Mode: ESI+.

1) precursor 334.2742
strong (>30%): 91.0540 [C7H7+] 92.0574
medium (5-30%): 59.0684 242.2113 [C14H28NO2+ loss of C7H8] 243.2147
Annotation?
Ion C21H36NO2+, likely [M]+ of C21H36NO2; structure open. Estimated probability 0.88. RT = 416 s.
Candidates for C21H36NO2 [M]+, with the chance of each: C[N+](C)(CCCCCCCCCCCC(=O)O)Cc1ccccc1 (in silico): 0.23; other: 0.77

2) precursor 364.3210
strong (>30%): 91.0540 [C7H7+] 364.3218 [precursor]
medium (5-30%): 67.0541 [C5H7+] 69.0697 [C5H9+] 71.0492 [C4H7O+] 81.0697 [C6H9+] 84.0807 [C5H10N+] 85.0646 [C5H9O+] 95.0853 [C7H11+] 97.1007 [C7H13+] 109.1011 [C8H13+] 111.0804 [C7H11O+] 136.1121 [C9H14N+] 211.2063 [C14H27O+ loss of C9H15NO] 238.2544 254.2480 [C16H32NO+ loss of C7H10O] 256.2640 [C16H34NO+ loss of C7H8O]
weak (<5%): 121.1018 123.1165 [C9H15+] 209.1899 [C14H25O+ loss of C9H17NO] 251.1039 272.2578 290.1918 328.2990
Which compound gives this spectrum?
Best ion formula, uncertain: C23H42NO2+. Estimated probability 0.87. RT = 419 s

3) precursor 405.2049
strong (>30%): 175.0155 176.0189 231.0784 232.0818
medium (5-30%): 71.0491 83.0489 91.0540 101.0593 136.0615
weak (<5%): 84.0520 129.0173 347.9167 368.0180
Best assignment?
Small ions: 136.0615 C5H6N5+, 101.0593 C5H9O2+, 91.0540 C7H7+, 83.0489 C5H7O+, 71.0491 C4H7O+. Possible markers: 136.0615 (protonated adenine), 91.0540 (benzyl or tropylium). No formula scored well. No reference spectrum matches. RT = 421 s

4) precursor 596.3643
strong (>30%): 89.0594 [C4H9O2+] 121.0645 [C8H9O+] 133.0857 [C6H13O3+] 165.0910 [C10H13O2+]
medium (5-30%): 87.0438 [C4H7O2+] 93.0696 [C7H9+] 147.0803 [C10H11O+] 177.1122 [C8H17O4+] 209.1174 [C12H17O3+]
weak (<5%): 91.0539 95.0489 119.0489 131.0702 149.0959 191.1066 579.3406
Best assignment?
[M+NH4]+ of C28H50O12, probably OCCOCCOCCOCCOCCOCCOCCOCCOCCOCCOCCOc1ccccc1. Estimated probability 0.77. RT = 416 s.
Candidates for C28H50O12 [M+NH4]+, with the chance of each: OCCOCCOCCOCCOCCOCCOCCOCCOCCOCCOCCOc1ccccc1: 0.77; other: 0.23

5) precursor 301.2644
strong (>30%): 58.0649 [C3H8N+] 91.0538 [C7H7+]
medium (5-30%): 209.2012 [C13H25N2+ loss of C7H8] 301.2643 [precursor]
weak (<5%): 273.1393
Best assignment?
Ion C20H33N2+, likely [M]+ of C20H33N2; structure open. Estimated probability 0.87. RT = 418 s.
Candidates for C20H33N2 [M]+, with the chance of each: C[N+](C)(CCCCCCCCCCC#N)Cc1ccccc1 (in silico): 0.23; other: 0.77

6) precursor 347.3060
strong (>30%): 91.0542 [C7H7+]
medium (5-30%): 255.2439 327.8230 347.3079 [precursor]
What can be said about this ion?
Ion C22H39N2O+, likely [M+H]+ of C22H38N2O; structure open. Estimated probability 0.73. RT = 406 s.
Candidates for C22H38N2O [M+H]+, with the chance of each: 1-benzyl-1-tetradecylurea, CCCCCCCCCCCCCCN(Cc1ccccc1)C(N)=O: 0.15; other: 0.85

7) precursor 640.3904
strong (>30%): 89.0595 [C4H9O2+] 121.0646 [C8H9O+] 133.0859 [C6H13O3+] 165.0910 [C10H13O2+]
medium (5-30%): 87.0438 [C4H7O2+] 90.0629 93.0696 [C7H9+] 95.0487 [C6H7O+] 122.0681 134.0891 147.0802 [C10H11O+] 166.0947 177.1119 [C8H17O4+] 209.1177 [C12H17O3+] 236.9324 544.8059
weak (<5%): 78.9951 102.0681 119.0495 [C8H7O+] 347.9311
Best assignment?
[M+NH4]+ of C30H54O13, probably OCCOCCOCCOCCOCCOCCOCCOCCOCCOCCOCCOCCOc1ccccc1. Likely class: Phenol ethers. Estimated probability 0.73. RT = 420 s.
Candidates for C30H54O13 [M+NH4]+, with the chance of each: OCCOCCOCCOCCOCCOCCOCCOCCOCCOCCOCCOCCOc1ccccc1: 0.73; other: 0.27

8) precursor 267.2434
strong (>30%): 85.0756 [C4H9N2+ loss of C12H22O] 267.2430 [precursor]
medium (5-30%): 57.0696 [C4H9+] 85.1007 [C6H13+ loss of C10H18N2O] 95.0850 [C7H11+ loss of C9H20N2O] 123.0786 124.0865
weak (<5%): 55.0541 [C4H7+] 67.0541 [C5H7+] 71.0488 [C4H7O+ loss of C12H24N2] 77.9624 81.0694 [C6H9+ loss of C10H22N2O] 109.1008 [C8H13+ loss of C8H18N2O] 113.0960 [C7H13O+ loss of C9H18N2] 118.9096 122.0710 133.9894 151.0979 183.1734 [C12H23O+ loss of C4H8N2]
Best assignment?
Best ion formula, uncertain: C16H31N2O+. Estimated probability 0.75. RT = 424 s.
Candidates for C16H30N2O [M+H]+, with the chance of each: N-(3-cyanopropyl)dodecanamide, CCCCCCCCCCCC(=O)NCCCC#N: 0.12; CCCCCCCCCCCC(=O)NC(=N)C1CC1 (in silico): 0.04; other: 0.84

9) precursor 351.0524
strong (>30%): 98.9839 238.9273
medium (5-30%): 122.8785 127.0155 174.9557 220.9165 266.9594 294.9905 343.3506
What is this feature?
Reads as inorganic or metal-containing ion. Estimated probability 0.80. RT = 422 s

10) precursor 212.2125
strong (>30%): 70.0648 [C4H8N+ loss of C8H18N2] 100.0865 [C4H10N3+ loss of C8H16] 212.2121 [precursor]
medium (5-30%): 58.0649 [C3H8N+ loss of C9H18N2] 71.0681 81.0330 86.0961 [C5H12N+ loss of C7H14N2] 87.0993
weak (<5%): 55.0539 [C4H7+ loss of C8H19N3] 56.0493 [C3H6N+ loss of C9H20N2] 57.0696 [C4H9+ loss of C8H17N3] 69.0695 [C5H9+ loss of C7H17N3] 97.0755 [C5H9N2+ loss of C7H17N] 98.0600 99.0071 99.0626 110.0598
Which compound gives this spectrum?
Ion C12H26N3+, likely [M+H]+ of C12H25N3; structure open. Estimated probability 0.72. RT = 423 s.
Candidates for C12H25N3 [M+H]+, with the chance of each: CCC(CC)(CC)CNC1=NCC(C)N1: 0.17; 1-methyl-N-(1-methylpiperidin-4-yl)piperidin-4-amine, CN1CCC(NC2CCN(C)CC2)CC1: 0.05; CC(C)CC(C)(C)CNC1=NCC(C)N1: 0.05; other: 0.73

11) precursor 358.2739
strong (>30%): 91.0541 [C7H7+] 358.2748 [precursor]
medium (5-30%): 205.1587 [C14H21O+ loss of C9H15NO] 223.1700 [C14H23O2+ loss of C9H13N] 266.2125
weak (<5%): 61.9745 68.0782 71.0489 84.0811 93.0701 107.0856 123.0792 161.9915 213.0922 240.1062
Best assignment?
Best ion formula, uncertain: C23H36NO2+. Estimated probability 0.77. RT = 408 s

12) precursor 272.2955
strong (>30%): 60.0807 [C3H10N+] 272.2959 [precursor]
medium (5-30%): 58.0650 [C3H8N+] 69.0697 [C5H9+] 114.0917 138.9450
weak (<5%): 91.0146
What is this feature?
Best ion formula, uncertain: C17H38NO+. Estimated probability 0.62. RT = 410 s

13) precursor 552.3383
strong (>30%): 89.0594 [C4H9O2+] 121.0646 [C8H9O+] 133.0858 [C6H13O3+] 165.0911 [C10H13O2+]
medium (5-30%): 87.0438 [C4H7O2+] 93.0696 [C7H9+] 147.0804 [C10H11O+] 177.1122 [C8H17O4+] 209.1176 [C12H17O3+]
weak (<5%): 91.0539 95.0488 119.0488 131.0702 149.0959 191.1067 535.3148
Identity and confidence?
[M+NH4]+ of C26H46O11, probably OCCOCCOCCOCCOCCOCCOCCOCCOCCOCCOc1ccccc1. Likely class: Phenol ethers. Estimated probability 0.74. RT = 411 s.
Candidates for C26H46O11 [M+NH4]+, with the chance of each: OCCOCCOCCOCCOCCOCCOCCOCCOCCOCCOc1ccccc1: 0.74; other: 0.26

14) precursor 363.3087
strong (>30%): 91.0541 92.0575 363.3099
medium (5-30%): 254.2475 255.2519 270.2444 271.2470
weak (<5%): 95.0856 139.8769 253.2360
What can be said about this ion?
Likely C[N+](C)(CCCCCCCCCCCCCC(=O)O)Cc1ccccc1 or a close isomer (C23H40NO2, [M]+). What was isolated is the M+1 isotope of that ion. Estimated probability 0.70. RT = 420 s

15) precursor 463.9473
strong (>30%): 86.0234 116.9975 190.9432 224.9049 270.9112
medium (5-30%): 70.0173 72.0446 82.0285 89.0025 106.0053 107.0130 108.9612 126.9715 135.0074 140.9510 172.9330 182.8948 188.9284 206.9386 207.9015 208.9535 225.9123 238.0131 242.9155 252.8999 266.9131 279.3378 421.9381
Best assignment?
Small ions: 86.0234 C3H4NO2+, 82.0285 C4H4NO+, 72.0446 C3H6NO+. No formula scored well. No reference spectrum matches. RT = 408 s

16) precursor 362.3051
strong (>30%): 91.0537 [C7H7+] 362.3048 [precursor]
medium (5-30%): 71.0852 [C5H11+] 95.0850 [C7H11+] 111.0799 [C7H11O+] 121.1006 [C9H13+] 254.2475 [C16H32NO+ loss of C7H8O] 270.2426 [C16H32NO2+ loss of C7H8]
weak (<5%): 67.0539 69.0696 71.0488 81.0695 84.0803 93.0693 99.0799 109.1008 135.1163 136.1116 191.1791 209.1893 227.2005 [C14H27O2+ loss of C9H13N] 252.2317
Which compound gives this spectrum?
Ion C23H40NO2+, likely [M]+ of C23H40NO2; structure open. Likely class: Benzene and substituted derivatives. Estimated probability 0.86. RT = 422 s

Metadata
Source: Escherichia coli
MS platform: Orbitrap ID-X
Method: Orbitrap ID-X LC-MS/MS
Extract: butanol
Dataset: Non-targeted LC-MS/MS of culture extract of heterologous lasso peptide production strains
